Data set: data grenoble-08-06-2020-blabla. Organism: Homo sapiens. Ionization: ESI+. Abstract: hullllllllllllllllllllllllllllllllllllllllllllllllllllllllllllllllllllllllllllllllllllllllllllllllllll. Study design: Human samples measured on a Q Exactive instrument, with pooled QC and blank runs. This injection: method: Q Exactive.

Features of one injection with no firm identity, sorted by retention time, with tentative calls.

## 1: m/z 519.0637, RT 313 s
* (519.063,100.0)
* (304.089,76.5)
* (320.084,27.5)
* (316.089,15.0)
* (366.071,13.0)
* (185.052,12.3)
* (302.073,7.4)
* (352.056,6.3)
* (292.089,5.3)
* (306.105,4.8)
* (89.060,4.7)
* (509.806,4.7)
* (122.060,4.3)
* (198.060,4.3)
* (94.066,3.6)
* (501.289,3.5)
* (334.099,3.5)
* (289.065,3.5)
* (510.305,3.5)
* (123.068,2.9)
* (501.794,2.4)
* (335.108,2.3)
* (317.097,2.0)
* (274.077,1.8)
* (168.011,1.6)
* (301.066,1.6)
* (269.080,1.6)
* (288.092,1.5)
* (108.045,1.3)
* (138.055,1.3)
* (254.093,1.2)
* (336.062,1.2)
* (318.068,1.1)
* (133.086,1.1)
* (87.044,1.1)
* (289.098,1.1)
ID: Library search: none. No confident formula. By mass alone: 122.060 C7H8NO+, 89.060 C4H9O2+.

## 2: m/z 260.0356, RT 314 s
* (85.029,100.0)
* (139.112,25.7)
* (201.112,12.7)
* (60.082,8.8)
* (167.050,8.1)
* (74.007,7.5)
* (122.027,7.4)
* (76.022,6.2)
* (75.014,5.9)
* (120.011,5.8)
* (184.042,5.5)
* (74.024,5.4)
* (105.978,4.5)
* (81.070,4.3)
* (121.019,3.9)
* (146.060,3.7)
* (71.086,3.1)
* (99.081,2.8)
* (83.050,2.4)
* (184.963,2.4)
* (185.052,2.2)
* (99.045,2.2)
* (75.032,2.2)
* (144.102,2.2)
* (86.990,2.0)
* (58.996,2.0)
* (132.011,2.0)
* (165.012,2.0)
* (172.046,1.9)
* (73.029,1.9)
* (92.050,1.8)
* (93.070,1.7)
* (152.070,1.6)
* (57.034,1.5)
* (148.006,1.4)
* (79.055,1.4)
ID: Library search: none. No confident formula. By mass alone: 85.029 C4H5O2+, 74.024 C2H4NO2+.

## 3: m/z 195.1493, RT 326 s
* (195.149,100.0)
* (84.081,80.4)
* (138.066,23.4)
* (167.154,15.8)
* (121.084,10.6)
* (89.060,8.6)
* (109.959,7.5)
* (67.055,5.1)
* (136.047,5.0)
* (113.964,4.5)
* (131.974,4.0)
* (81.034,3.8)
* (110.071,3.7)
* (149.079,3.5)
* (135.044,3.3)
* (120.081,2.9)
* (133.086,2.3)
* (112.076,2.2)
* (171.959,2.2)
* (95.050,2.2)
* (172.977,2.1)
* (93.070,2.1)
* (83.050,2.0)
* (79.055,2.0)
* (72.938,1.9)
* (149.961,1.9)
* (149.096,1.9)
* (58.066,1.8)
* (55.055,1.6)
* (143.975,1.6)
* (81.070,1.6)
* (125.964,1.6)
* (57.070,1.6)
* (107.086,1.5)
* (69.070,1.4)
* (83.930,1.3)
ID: Tentative composition C11H19N2O+. This spectrum alone may not be enough to confirm it. Confidence 0.84.
Peak assignments: 195.149 C11H19N2O+ precursor; 167.154 C10H19N2+; 84.081 C5H10N+; 81.034 C5H5O+; 67.055 C5H7+

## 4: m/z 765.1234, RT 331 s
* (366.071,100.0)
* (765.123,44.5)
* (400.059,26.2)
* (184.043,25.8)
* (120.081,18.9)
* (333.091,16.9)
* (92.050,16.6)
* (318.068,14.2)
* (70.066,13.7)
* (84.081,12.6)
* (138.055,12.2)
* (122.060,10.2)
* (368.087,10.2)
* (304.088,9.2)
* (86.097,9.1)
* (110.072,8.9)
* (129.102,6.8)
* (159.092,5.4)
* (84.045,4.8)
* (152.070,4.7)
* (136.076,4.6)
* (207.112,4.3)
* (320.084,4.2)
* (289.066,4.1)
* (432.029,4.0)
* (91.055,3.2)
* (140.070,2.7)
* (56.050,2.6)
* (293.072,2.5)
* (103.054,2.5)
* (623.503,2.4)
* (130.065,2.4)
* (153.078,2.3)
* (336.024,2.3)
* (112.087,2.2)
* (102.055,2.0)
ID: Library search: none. No confident formula. By mass alone: 159.092 C10H11N2+, 138.055 C7H8NO2+, 129.102 C6H13N2O+, 122.060 C7H8NO+, 120.081 C8H10N+, 110.072 C5H8N3+, 92.050 C6H6N+, 86.097 C5H12N+, 84.081 C5H10N+, 70.066 C4H8N+.

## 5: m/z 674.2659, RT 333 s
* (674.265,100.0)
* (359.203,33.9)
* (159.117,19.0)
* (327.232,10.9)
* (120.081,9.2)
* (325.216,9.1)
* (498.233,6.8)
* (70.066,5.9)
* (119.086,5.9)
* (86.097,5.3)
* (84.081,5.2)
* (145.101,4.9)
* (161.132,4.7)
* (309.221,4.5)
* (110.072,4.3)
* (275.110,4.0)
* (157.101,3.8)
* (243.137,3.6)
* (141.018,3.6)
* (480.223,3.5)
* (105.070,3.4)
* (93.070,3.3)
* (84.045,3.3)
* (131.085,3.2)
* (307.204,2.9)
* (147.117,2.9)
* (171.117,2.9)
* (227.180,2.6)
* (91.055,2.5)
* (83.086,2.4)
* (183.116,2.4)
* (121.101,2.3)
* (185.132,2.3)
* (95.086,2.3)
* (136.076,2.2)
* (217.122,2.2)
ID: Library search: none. No confident formula. By mass alone: 171.117 C13H15+, 147.117 C11H15+, 136.076 C8H10NO+, 131.085 C10H11+, 121.101 C9H13+, 120.081 C8H10N+, 119.086 C9H11+, 110.072 C5H8N3+, 105.070 C8H9+, 95.086 C7H11+, 93.070 C7H9+, 91.055 C7H7+, 86.097 C5H12N+, 84.081 C5H10N+, 84.045 C4H6NO+, 83.086 C6H11+, 70.066 C4H8N+.

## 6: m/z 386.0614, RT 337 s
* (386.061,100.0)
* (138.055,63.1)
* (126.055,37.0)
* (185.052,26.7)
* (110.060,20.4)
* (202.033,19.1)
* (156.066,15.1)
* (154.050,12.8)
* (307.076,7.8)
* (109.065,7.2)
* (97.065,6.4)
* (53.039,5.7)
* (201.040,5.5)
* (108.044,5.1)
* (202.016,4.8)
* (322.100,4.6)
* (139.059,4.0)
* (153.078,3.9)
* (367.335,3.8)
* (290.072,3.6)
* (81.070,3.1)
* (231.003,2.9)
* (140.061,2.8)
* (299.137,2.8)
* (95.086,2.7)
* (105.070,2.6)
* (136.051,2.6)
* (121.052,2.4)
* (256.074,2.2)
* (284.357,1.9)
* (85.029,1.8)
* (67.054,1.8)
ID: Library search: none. Formula candidates: C15H14F2N3O5S+, score 0.30. By mass alone: 156.066 C7H10NO3+, 138.055 C7H8NO2+, 126.055 C6H8NO2+, 110.060 C6H8NO+, 109.065 C7H9O+, 108.044 C6H6NO+, 97.065 C6H9O+, 53.039 C4H5+.

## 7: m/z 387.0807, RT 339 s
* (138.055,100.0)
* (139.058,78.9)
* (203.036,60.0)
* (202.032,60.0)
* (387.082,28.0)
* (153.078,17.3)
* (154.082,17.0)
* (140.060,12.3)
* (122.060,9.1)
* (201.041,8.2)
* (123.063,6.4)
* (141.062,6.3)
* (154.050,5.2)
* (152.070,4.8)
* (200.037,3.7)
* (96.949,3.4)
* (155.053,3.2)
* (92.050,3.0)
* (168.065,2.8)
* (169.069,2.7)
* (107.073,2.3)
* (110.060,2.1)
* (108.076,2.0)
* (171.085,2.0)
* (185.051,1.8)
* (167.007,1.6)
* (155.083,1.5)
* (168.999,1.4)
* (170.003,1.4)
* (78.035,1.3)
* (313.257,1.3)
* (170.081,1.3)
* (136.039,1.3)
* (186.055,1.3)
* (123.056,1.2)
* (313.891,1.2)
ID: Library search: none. No confident formula. By mass alone: 154.050 C7H8NO3+, 122.060 C7H8NO+.

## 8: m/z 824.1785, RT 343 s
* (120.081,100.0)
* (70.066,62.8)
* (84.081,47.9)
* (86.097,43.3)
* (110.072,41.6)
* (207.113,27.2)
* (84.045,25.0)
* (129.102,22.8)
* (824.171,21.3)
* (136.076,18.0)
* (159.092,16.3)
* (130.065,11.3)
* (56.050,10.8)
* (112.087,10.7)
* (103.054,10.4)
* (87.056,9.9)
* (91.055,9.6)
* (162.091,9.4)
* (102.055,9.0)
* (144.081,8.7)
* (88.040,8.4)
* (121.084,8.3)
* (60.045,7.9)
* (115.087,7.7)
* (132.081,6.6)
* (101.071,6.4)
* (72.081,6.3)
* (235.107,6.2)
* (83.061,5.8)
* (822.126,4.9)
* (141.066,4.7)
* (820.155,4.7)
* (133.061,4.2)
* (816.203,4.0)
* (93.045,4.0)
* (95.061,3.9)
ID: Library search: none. No confident formula. By mass alone: 144.081 C10H10N+, 136.076 C8H10NO+, 132.081 C9H10N+, 130.065 C9H8N+, 129.102 C6H13N2O+, 120.081 C8H10N+, 115.087 C5H11N2O+, 112.087 C5H10N3+, 110.072 C5H8N3+, 103.054 C8H7+, 102.055 C4H8NO2+, 101.071 C4H9N2O+, 91.055 C7H7+, 88.040 C3H6NO2+, 87.056 C3H7N2O+, 86.097 C5H12N+, 84.081 C5H10N+, 84.045 C4H6NO+, 83.061 C4H7N2+, 72.081 C4H10N+, 70.066 C4H8N+.

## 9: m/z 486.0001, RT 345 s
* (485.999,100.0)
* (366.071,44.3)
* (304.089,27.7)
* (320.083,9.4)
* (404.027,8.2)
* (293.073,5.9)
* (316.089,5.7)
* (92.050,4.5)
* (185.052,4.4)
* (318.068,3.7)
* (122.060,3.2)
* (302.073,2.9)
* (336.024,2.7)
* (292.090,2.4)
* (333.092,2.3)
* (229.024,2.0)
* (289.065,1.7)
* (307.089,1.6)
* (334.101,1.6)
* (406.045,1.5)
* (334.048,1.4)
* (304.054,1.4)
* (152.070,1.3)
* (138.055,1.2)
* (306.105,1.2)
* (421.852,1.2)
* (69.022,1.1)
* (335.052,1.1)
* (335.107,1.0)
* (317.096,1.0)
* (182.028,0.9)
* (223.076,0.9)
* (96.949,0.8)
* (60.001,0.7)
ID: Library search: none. No confident formula. By mass alone: 122.060 C7H8NO+, 92.050 C6H6N+.

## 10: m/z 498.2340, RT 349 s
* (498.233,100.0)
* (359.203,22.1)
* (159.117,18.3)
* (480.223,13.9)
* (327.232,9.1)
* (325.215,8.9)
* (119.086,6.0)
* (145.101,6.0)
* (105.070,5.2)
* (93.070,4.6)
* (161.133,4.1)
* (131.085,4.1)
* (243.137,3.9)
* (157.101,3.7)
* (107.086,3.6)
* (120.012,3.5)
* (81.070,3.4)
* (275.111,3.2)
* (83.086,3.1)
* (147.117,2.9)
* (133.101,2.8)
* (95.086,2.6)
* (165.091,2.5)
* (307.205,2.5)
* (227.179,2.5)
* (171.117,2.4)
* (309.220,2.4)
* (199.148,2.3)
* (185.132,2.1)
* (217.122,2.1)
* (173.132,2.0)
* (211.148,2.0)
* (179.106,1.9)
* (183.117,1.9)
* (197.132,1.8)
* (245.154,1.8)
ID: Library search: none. No confident formula. By mass alone: 161.133 C12H17+, 157.101 C12H13+, 131.085 C10H11+, 119.086 C9H11+, 107.086 C8H11+, 105.070 C8H9+, 95.086 C7H11+, 93.070 C7H9+, 83.086 C6H11+, 81.070 C6H9+.

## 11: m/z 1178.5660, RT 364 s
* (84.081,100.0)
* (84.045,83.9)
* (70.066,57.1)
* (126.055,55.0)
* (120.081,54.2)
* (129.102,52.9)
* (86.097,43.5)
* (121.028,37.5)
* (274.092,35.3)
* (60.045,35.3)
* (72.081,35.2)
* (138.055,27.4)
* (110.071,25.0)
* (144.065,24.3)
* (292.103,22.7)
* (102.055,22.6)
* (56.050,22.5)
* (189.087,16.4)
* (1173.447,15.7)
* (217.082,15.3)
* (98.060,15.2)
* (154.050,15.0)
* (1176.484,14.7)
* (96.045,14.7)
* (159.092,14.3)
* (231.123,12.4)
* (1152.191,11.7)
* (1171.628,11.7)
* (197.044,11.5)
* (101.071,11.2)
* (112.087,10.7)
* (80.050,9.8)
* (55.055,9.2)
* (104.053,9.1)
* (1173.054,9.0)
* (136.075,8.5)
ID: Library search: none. No confident formula. By mass alone: 159.092 C10H11N2+, 154.050 C7H8NO3+, 129.102 C6H13N2O+, 126.055 C6H8NO2+, 120.081 C8H10N+, 112.087 C5H10N3+, 110.071 C5H8N3+, 102.055 C4H8NO2+, 101.071 C4H9N2O+, 98.060 C5H8NO+, 96.045 C5H6NO+, 86.097 C5H12N+, 84.081 C5H10N+, 84.045 C4H6NO+, 80.050 C5H6N+, 72.081 C4H10N+, 70.066 C4H8N+, 56.050 C3H6N+.

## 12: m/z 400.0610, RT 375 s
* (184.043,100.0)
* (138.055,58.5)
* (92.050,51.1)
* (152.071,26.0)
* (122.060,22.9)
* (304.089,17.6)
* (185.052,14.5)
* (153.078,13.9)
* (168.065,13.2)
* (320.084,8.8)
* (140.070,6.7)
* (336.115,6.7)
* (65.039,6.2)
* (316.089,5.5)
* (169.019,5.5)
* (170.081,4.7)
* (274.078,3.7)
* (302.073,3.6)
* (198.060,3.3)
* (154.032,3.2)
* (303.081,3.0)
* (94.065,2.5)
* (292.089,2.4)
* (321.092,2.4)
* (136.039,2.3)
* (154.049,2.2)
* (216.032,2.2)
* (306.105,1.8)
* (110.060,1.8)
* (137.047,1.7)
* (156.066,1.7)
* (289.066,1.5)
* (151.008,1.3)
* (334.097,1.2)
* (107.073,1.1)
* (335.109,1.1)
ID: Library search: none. No confident formula. By mass alone: 152.071 C8H10NO2+, 138.055 C7H8NO2+, 122.060 C7H8NO+, 92.050 C6H6N+, 65.039 C5H5+.

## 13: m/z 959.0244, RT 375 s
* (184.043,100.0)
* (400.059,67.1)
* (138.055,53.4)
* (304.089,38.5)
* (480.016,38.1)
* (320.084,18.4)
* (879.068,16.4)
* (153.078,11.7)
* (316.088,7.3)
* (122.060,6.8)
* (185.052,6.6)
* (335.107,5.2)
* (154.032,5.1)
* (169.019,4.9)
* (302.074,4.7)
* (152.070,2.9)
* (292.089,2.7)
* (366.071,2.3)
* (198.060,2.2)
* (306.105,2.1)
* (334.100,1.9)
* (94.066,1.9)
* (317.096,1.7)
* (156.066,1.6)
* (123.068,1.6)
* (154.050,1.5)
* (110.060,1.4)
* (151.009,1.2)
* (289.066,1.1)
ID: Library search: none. No confident formula. By mass alone: 138.055 C7H8NO2+, 122.060 C7H8NO+.

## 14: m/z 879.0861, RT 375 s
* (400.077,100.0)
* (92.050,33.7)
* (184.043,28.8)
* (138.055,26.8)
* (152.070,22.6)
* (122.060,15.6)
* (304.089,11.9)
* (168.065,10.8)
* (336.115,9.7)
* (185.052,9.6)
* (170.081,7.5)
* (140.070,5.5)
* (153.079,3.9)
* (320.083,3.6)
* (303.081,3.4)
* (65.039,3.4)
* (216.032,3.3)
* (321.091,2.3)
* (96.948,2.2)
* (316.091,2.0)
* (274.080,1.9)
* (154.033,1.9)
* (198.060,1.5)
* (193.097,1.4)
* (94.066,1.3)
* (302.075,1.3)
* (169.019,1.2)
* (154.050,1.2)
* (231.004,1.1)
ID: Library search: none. No confident formula. By mass alone: 122.060 C7H8NO+, 92.050 C6H6N+.

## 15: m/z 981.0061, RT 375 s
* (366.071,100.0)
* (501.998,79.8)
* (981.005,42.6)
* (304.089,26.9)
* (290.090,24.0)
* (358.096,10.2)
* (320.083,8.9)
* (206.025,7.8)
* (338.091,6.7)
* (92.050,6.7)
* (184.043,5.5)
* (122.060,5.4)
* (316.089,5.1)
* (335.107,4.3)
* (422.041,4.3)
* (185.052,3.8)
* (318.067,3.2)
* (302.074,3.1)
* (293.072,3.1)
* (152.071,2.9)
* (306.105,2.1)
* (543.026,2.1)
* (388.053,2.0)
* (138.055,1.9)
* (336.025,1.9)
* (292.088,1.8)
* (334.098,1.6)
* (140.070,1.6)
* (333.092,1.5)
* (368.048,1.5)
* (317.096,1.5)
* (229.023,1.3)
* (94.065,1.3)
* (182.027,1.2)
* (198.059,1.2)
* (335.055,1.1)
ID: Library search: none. No confident formula. By mass alone: 122.060 C7H8NO+, 92.050 C6H6N+.

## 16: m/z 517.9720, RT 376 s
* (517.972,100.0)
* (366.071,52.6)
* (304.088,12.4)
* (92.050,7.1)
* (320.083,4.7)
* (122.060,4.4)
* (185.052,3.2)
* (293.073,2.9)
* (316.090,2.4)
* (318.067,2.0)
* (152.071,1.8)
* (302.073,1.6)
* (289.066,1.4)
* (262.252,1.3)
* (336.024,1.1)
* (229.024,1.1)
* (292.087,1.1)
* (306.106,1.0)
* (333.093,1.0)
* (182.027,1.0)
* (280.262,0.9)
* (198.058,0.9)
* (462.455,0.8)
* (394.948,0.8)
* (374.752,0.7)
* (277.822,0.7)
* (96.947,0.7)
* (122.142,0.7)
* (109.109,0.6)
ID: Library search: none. No confident formula. By mass alone: 122.060 C7H8NO+, 92.050 C6H6N+.
